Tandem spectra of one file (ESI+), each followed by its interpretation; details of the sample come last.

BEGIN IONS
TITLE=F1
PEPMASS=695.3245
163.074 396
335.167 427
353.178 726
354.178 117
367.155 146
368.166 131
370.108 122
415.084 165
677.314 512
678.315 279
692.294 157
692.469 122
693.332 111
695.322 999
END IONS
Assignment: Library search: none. Tentative formulas, best first: C35H51O14+, score 0.61. The first would be C35H50O14 as [M+H]+. If C35H51O14+: fragment formulas: 677.314 C35H49O13+, 415.084 C17H19O12+, 353.178 C15H29O9+, 335.167 C15H27O8+, 163.074 C10H11O2+. Losses from the precursor: H2O to 677.314. Observed at 4.6 min.

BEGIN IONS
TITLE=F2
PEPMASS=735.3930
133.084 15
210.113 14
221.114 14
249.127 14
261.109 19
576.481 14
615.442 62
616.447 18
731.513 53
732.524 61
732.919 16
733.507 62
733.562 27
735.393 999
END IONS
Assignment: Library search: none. No formula scored well. Observed at 5.6 min.

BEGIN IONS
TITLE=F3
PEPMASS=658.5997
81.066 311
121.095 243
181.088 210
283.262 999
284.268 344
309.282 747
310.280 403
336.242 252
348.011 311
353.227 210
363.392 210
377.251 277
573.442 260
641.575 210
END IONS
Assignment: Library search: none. No formula scored well. Losses from the precursor: NH3 to 641.575. Small ions: 121.095 C4H13N2O2+. Observed at 7.3 min.

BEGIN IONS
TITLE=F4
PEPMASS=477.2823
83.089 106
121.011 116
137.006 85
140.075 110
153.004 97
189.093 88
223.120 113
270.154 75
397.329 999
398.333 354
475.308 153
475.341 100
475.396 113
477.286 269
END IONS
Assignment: Best ion formula, uncertain: C22H46NaO7S+. A better scan would help confirm this. Observed at 6.9 min.
Assigned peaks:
137.006: C7H5OS+
189.093: C9H17O2S+
397.329: C22H46NaO4+
477.286: precursor
Candidates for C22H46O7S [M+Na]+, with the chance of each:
2-[2-(2-hexadecoxyethoxy)ethoxy]ethyl hydrogen sulfate, CCCCCCCCCCCCCCCCOCCOCCOCCOS(=O)(=O)O 28%
not listed 72%

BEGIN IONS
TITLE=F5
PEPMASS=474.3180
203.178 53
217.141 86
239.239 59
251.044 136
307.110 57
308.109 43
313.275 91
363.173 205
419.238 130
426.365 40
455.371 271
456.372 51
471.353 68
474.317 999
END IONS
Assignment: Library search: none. No formula scored well. Observed at 5.6 min.

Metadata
Species: Homo sapiens
MS platform: maXis
Sample metadata: clinical group: healthy; material: skin
Project: DrugMetabolism
